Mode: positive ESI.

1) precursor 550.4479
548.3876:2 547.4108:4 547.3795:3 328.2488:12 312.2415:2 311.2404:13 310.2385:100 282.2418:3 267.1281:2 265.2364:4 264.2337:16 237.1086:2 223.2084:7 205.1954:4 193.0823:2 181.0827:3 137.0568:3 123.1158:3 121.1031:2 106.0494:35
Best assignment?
Tentative composition C33H60NO5+. RT = 10.0 min

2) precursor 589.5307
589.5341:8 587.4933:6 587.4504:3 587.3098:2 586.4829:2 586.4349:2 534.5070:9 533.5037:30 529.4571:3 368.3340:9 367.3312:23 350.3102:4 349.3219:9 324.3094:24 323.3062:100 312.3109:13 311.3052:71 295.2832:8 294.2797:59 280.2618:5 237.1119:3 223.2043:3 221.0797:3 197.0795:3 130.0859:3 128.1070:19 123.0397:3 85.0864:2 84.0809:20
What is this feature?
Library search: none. No confident formula. Low-mass fragments fit 128.1070 C7H14NO+, 84.0809 C5H10N+. Commonly read as 84.0809 (lysine or pipecolate immonium), though other structures fit. RT = 10.1 min

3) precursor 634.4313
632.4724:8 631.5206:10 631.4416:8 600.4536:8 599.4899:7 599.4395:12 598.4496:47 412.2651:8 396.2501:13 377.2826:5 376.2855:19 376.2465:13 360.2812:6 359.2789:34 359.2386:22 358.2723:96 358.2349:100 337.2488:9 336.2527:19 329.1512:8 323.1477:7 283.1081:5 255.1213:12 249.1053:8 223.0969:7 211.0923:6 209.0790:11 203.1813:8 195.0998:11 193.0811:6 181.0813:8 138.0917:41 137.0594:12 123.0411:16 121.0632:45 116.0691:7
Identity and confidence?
Tentative composition C36H60NO8+. Confidence 0.59. RT = 10.1 min.
Assigned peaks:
  137.0594 = C8H9O2+
  138.0917 = C8H12NO+
  223.0969 = C12H15O4+
  255.1213 = C13H19O5+
  323.1477 = C17H23O6+
  336.2527 = C20H34NO3+
  358.2723 = C23H36NO2+
  359.2789 = C20H39O5+
  376.2465 = C22H34NO4+
  396.2501 = C22H36O6+•

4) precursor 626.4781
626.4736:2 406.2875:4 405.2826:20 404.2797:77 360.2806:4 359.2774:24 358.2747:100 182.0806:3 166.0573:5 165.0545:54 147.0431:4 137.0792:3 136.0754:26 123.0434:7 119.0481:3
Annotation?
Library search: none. No confident formula. Low-mass fragments fit 136.0754 C8H10NO+. Commonly read as 136.0754 (tyrosine immonium), though other structures fit. RT = 10.3 min

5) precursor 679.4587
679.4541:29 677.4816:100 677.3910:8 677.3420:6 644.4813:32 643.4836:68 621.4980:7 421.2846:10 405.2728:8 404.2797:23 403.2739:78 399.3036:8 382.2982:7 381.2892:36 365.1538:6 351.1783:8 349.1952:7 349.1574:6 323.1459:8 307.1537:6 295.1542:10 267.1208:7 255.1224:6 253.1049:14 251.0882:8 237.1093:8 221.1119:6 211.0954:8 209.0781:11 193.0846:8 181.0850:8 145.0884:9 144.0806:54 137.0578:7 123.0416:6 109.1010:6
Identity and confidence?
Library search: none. No confident formula. Low-mass fragments fit 144.0806 C10H10N+, 109.1010 C8H13+. RT = 10.4 min

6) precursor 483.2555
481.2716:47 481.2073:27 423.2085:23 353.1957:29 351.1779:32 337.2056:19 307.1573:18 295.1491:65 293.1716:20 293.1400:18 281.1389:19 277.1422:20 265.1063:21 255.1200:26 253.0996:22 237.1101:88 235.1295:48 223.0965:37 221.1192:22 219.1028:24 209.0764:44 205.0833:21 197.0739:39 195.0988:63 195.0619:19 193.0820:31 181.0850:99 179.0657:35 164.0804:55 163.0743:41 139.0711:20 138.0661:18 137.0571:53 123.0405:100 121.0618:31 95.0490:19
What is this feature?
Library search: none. No confident formula. Low-mass fragments fit 138.0661 C6H8N3O+, 95.0490 C6H7O+. RT = 10.5 min

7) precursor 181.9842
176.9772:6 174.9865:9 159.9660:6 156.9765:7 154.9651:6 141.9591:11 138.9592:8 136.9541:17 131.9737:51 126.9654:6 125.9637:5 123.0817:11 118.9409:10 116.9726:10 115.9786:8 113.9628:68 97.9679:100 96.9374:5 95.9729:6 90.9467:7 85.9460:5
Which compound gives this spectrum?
Reads as inorganic or metal-containing ion. Confidence 0.80. RT = 12.7 min

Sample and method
Instrument: maXis
Sample: run type: standard; method: LC-MS/MS positive mode, maXis Q-ToF; material: synthetic N-acyl amide mixture from C15:1 fatty acid
Study: Synthetic mixtures of acyl amides
Keywords: acyl amides, lipid
Repository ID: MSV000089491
